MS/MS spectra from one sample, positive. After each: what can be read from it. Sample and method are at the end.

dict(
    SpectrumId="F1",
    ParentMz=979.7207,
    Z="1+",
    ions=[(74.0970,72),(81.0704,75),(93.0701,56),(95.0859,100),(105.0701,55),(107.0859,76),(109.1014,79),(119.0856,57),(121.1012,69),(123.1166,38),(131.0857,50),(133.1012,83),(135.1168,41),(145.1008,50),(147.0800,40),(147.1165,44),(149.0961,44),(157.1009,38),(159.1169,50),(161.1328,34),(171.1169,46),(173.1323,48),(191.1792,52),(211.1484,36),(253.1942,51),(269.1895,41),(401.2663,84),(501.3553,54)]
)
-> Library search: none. No formula scored well. Small ions: 173.1323 C13H17+, 171.1169 C13H15+, 161.1328 C12H17+, 149.0961 C10H13O+, 131.0857 C10H11+, 119.0856 C9H11+, 109.1014 C8H13+, 107.0859 C8H11+, 105.0701 C8H9+, 95.0859 C7H11+, 93.0701 C7H9+, 81.0704 C6H9+, 74.0970 C4H12N+. Observed at 9.6 min.

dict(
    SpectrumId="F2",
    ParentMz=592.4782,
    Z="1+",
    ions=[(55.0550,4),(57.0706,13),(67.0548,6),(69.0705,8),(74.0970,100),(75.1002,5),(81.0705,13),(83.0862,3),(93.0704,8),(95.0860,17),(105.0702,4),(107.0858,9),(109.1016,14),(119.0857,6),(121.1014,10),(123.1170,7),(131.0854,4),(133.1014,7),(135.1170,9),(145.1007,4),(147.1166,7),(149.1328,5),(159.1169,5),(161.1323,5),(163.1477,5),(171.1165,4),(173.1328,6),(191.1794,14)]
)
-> Ion formula probably C32H66NO8+. Another ion of the same compound would help confirm this. Estimated probability 0.74. Observed at 9.6 min.
Peak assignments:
  57.0706 C4H9+
  67.0548 C5H7+
  69.0705 C5H9+
  74.0970 C4H12N+
  81.0705 C6H9+
  93.0704 C7H9+
  95.0860 C7H11+
  107.0858 C8H11+
  109.1016 C8H13+
  119.0857 C9H11+
  149.1328 C11H17+
  161.1323 C12H17+
  163.1477 C12H19+
  173.1328 C13H17+
  191.1794 C14H23+

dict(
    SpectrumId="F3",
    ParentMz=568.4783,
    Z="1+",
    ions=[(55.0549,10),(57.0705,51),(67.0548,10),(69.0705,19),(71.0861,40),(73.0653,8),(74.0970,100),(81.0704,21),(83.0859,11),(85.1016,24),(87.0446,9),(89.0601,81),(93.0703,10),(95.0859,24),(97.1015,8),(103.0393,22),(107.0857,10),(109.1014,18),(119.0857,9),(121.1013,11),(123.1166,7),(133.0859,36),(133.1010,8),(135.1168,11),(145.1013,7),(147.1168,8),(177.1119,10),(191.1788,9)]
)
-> Composition C30H66NO8+; not identified further. Likely class: Organooxygen compounds. A better scan would help confirm this. Estimated probability 0.95. Observed at 9.6 min.
Peak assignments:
  55.0549 C4H7+
  57.0705 C4H9+
  67.0548 C5H7+
  69.0705 C5H9+
  71.0861 C5H11+
  73.0653 C4H9O+
  81.0704 C6H9+
  83.0859 C6H11+
  85.1016 C6H13+
  87.0446 C4H7O2+
  93.0703 C7H9+
  95.0859 C7H11+
  97.1015 C7H13+
  103.0393 C4H7O3+
  107.0857 C8H11+
  109.1014 C8H13+
  119.0857 C9H11+
  191.1788 C14H23+

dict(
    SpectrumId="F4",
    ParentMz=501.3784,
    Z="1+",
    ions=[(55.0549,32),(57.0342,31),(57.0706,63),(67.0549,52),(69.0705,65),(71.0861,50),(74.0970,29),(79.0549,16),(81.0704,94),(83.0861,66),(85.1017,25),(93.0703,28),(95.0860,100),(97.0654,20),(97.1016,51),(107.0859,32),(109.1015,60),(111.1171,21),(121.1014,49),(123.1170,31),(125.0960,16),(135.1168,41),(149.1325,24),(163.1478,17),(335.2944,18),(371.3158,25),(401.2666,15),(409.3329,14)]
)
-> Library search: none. No formula scored well. Small ions: 149.1325 C11H17+, 125.0960 C8H13O+, 111.1171 C8H15+, 109.1015 C8H13+, 107.0859 C8H11+, 97.1016 C7H13+, 97.0654 C6H9O+, 95.0860 C7H11+, 93.0703 C7H9+, 85.1017 C6H13+, 83.0861 C6H11+, 81.0704 C6H9+. Observed at 9.7 min.

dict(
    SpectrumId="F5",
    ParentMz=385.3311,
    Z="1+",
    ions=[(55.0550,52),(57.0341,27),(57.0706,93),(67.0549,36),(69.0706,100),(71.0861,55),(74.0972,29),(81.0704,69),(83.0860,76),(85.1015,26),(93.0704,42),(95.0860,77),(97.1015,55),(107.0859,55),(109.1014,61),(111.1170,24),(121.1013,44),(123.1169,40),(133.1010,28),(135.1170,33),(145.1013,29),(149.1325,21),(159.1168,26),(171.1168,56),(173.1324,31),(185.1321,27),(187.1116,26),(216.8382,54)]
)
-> Ion C23H45O4+, likely [M+H]+ of C23H44O4; structure open. Estimated probability 0.89. Observed at 9.7 min.
Peak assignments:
  55.0550 C4H7+
  57.0341 C3H5O+
  57.0706 C4H9+
  67.0549 C5H7+
  69.0706 C5H9+
  71.0861 C5H11+
  81.0704 C6H9+
  83.0860 C6H11+
  85.1015 C6H13+
  93.0704 C7H9+
  95.0860 C7H11+
  97.1015 C7H13+
  107.0859 C8H11+
  109.1014 C8H13+
  111.1170 C8H15+
  149.1325 C11H17+
  171.1168 C13H15+
  173.1324 C13H17+
  185.1321 C14H17+

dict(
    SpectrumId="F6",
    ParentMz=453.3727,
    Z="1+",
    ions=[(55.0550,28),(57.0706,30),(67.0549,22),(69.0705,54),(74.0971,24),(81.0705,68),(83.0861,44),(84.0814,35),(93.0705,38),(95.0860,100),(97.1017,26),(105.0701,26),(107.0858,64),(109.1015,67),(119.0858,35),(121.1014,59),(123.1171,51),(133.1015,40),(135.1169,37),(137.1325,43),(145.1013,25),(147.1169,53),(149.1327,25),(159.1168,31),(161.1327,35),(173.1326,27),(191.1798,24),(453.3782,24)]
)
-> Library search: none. No formula scored well. Small ions: 173.1326 C13H17+, 161.1327 C12H17+, 149.1327 C11H17+, 137.1325 C10H17+, 119.0858 C9H11+, 109.1015 C8H13+, 107.0858 C8H11+, 105.0701 C8H9+, 97.1017 C7H13+, 95.0860 C7H11+. Observed at 9.7 min.

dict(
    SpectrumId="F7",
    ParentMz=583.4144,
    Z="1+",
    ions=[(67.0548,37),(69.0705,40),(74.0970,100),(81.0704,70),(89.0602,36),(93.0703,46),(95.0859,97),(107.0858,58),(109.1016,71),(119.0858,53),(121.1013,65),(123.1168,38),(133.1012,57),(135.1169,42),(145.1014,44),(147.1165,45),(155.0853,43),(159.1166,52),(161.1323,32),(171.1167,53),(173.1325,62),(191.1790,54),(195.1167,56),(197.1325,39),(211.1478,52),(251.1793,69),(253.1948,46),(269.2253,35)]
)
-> Ion formula probably C40H55O3+. Another ion of the same compound would help confirm this. Estimated probability 0.54. Observed at 9.7 min.
Peak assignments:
  67.0548 C5H7+
  69.0705 C5H9+
  81.0704 C6H9+
  93.0703 C7H9+
  95.0859 C7H11+
  107.0858 C8H11+
  109.1016 C8H13+
  119.0858 C9H11+
  155.0853 C12H11+
  161.1323 C12H17+
  171.1167 C13H15+
  173.1325 C13H17+
  191.1790 C14H23+
  195.1167 C15H15+
  197.1325 C15H17+
  211.1478 C16H19+
  251.1793 C19H23+
  253.1948 C19H25+

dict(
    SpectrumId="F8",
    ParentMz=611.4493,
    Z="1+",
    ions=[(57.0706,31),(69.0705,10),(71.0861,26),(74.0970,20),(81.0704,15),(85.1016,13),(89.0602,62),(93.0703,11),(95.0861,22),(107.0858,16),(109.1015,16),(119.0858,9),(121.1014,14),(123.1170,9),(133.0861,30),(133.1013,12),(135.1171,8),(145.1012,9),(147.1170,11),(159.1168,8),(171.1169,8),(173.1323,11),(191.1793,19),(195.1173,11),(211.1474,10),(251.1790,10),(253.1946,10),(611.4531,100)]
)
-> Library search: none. No formula scored well. Small ions: 173.1323 C13H17+, 171.1169 C13H15+, 119.0858 C9H11+, 109.1015 C8H13+, 107.0858 C8H11+, 95.0861 C7H11+, 93.0703 C7H9+, 89.0602 C4H9O2+, 85.1016 C6H13+, 81.0704 C6H9+. Often a marker: 89.0602 (polyethylene glycol unit); isomers are possible. Observed at 9.7 min.

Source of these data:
Source given for the study: environmental samples
MS platform: Q Exactive HF
Preparation in this study: Soil extracts analysed by LC-MS/MS on a Q Exactive HF in positive mode.
Study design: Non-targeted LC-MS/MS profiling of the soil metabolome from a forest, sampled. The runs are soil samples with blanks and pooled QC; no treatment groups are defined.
Sample metadata: method: positive mode LC-MS/MS, Q Exactive HF; material: forest soil; setting: forest
Project: Tuebingen Forest Soil Meta-Metabolome
